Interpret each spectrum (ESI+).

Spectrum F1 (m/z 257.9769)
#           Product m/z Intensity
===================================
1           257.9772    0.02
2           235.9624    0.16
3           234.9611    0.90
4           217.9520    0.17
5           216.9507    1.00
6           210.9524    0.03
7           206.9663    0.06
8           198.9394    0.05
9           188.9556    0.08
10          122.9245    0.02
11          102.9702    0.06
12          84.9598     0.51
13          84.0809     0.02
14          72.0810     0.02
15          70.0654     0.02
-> Likely inorganic or metal-containing ion. RT = 15 s

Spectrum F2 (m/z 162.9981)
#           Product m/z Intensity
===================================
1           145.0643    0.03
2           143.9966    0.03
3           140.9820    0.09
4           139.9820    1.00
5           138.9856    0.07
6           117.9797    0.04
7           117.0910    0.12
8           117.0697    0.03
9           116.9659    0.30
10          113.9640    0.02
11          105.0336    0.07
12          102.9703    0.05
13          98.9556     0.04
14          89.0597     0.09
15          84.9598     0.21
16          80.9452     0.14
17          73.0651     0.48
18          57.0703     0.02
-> Likely inorganic or metal-containing ion. RT = 12 s

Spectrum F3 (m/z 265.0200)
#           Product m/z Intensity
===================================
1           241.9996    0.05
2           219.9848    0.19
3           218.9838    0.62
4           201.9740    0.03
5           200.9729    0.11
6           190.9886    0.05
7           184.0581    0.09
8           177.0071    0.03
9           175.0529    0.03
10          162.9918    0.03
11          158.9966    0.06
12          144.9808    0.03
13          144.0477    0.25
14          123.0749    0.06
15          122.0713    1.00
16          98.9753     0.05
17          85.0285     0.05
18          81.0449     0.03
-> Likely inorganic or metal-containing ion. A better scan would help confirm this. RT = 16 s

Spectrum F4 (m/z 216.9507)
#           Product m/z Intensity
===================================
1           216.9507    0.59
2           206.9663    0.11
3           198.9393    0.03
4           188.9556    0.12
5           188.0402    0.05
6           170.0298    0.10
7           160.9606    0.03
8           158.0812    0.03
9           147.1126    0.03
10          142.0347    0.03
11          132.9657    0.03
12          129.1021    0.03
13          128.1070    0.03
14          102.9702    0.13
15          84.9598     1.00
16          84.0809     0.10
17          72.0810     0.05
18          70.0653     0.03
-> Precursor loses CO to 188.9556. No confident formula. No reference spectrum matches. RT = 15 s

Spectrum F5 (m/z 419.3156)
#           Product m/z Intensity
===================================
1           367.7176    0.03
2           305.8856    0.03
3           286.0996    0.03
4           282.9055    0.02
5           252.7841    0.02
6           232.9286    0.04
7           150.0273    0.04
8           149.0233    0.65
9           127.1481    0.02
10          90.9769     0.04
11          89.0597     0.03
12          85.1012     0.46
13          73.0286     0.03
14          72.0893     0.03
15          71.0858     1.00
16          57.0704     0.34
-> Likely formula C26H42O4 ([M+H]+, ion C26H43O4+). Class: Benzene and substituted derivatives. RT = 13 s.
Ranked candidates for C26H42O4 [M+H]+: Diisononyl phthalate, CC(C)CCCCCCOC(=O)c1ccccc1C(=O)OCCCCCCC(C)C, p=0.30; Bis(3,5,5-trimethylhexyl) phthalate, CC(CCOC(=O)c1ccccc1C(=O)OCCC(C)CC(C)(C)C)CC(C)(C)C, p=0.05; bis(2,4-dimethylheptyl) benzene-1,2-dicarboxylate, CCCC(C)CC(C)COC(=O)c1ccccc1C(=O)OCC(C)CC(C)CCC, p=0.03; other, p=0.62
Assigned peaks: m/z 149.0233 C8H5O3+; m/z 85.1012 C6H13+; m/z 71.0858 C5H11+; m/z 57.0704 C4H9+

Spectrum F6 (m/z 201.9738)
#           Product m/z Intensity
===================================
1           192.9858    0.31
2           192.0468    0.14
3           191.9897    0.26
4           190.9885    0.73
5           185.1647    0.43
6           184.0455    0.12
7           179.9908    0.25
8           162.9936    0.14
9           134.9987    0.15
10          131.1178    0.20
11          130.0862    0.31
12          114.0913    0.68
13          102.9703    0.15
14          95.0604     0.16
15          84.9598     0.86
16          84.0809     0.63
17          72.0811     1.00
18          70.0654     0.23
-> No confident formula. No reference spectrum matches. RT = 15 s

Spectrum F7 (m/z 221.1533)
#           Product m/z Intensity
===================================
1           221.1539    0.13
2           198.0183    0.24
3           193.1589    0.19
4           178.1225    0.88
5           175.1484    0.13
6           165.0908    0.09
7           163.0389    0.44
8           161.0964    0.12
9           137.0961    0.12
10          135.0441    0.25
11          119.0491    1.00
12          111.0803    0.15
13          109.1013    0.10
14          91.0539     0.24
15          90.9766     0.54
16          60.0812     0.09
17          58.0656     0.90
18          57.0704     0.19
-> Likely formula C14H20O2 ([M+H]+, ion C14H21O2+). Some main peaks are unassigned, so the spectrum may be mixed. RT = 9 s

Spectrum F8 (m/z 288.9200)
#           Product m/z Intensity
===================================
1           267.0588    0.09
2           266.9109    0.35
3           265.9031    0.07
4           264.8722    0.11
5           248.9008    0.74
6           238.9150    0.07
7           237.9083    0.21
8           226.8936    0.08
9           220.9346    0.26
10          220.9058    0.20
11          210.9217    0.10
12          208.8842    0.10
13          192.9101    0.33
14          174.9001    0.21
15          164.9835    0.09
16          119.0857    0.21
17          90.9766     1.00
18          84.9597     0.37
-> Likely inorganic or metal-containing ion. RT = 8 s

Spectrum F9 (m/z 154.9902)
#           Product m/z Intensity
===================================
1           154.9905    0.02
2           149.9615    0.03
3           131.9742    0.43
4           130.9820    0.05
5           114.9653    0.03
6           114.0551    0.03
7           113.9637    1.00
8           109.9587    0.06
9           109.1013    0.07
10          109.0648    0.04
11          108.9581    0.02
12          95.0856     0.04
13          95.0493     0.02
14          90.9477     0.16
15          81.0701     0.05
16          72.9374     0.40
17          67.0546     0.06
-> Likely inorganic or metal-containing ion. RT = 8 s

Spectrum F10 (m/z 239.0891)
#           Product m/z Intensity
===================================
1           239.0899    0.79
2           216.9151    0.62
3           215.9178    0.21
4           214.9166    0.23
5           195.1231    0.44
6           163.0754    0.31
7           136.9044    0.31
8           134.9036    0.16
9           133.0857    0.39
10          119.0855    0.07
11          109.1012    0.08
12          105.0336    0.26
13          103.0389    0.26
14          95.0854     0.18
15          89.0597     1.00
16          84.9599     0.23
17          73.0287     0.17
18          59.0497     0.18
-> [M+Na]+ of C10H16O5; best candidate, uncertain: Lactone G (AA-DEG), O=C1CCCCC(=O)OCCOCCO1. Another ion of the same compound would help confirm this. RT = 7 s.
Assigned peaks: m/z 239.0899 C10H16NaO5+ precursor; m/z 163.0754 C10H11O2+ loss of H5NaO3; m/z 133.0857 C6H13O3+; m/z 119.0855 C9H11+; m/z 109.1012 C8H13+; m/z 105.0336 C7H5O+; m/z 103.0389 C4H7O3+; m/z 95.0854 C7H11+; m/z 89.0597 C4H9O2+; m/z 73.0287 C3H5O2+; m/z 59.0497 C3H7O+

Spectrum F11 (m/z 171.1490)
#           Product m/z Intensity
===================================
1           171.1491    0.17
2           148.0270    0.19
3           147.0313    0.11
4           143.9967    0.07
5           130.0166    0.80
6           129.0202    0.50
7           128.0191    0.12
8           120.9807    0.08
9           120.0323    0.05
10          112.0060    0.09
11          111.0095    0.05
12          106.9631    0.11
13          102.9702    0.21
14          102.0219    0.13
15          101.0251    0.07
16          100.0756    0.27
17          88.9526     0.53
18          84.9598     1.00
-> Tentative composition C9H19N2O+. A better scan would help confirm this. Some main peaks are unassigned, so the spectrum may be mixed. RT = 14 s

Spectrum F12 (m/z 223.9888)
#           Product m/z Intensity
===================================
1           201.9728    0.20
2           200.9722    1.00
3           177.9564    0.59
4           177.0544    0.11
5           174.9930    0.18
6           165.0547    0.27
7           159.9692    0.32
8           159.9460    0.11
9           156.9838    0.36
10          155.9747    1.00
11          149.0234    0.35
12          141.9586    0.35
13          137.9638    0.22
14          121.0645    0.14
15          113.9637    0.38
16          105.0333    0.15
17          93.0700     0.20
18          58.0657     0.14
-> Likely inorganic or metal-containing ion. RT = 8 s

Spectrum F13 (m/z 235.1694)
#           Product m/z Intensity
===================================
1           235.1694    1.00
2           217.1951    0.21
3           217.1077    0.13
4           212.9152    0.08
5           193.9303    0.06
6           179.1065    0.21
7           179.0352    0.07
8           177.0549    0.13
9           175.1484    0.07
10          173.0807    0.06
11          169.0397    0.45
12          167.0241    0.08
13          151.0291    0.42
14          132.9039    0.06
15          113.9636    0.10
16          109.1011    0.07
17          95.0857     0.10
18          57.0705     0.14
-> Likely formula C15H22O2 ([M+H]+, ion C15H23O2+). RT = 7 s

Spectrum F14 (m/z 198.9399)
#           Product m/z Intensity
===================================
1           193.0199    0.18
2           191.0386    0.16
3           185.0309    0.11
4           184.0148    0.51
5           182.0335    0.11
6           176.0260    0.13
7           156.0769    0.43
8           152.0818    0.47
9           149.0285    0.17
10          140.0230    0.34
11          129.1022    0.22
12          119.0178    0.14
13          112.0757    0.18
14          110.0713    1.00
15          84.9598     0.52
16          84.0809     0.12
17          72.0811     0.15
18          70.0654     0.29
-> No confident formula. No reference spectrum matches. RT = 16 s

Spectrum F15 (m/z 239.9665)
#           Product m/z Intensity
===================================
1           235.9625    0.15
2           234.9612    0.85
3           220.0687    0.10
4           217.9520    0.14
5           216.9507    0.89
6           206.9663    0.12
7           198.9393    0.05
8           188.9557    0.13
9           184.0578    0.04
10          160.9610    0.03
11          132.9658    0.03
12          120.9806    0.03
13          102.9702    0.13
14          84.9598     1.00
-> Likely inorganic or metal-containing ion. RT = 15 s

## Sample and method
Species: Rattus norvegicus
Instrument: Q Exactive
Study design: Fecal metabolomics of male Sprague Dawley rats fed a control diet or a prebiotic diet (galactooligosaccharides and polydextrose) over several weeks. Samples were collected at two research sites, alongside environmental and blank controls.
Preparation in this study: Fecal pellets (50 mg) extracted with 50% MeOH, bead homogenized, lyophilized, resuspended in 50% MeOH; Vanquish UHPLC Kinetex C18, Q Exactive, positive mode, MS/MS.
Material: feces
Project: ONR RatStudy
Repository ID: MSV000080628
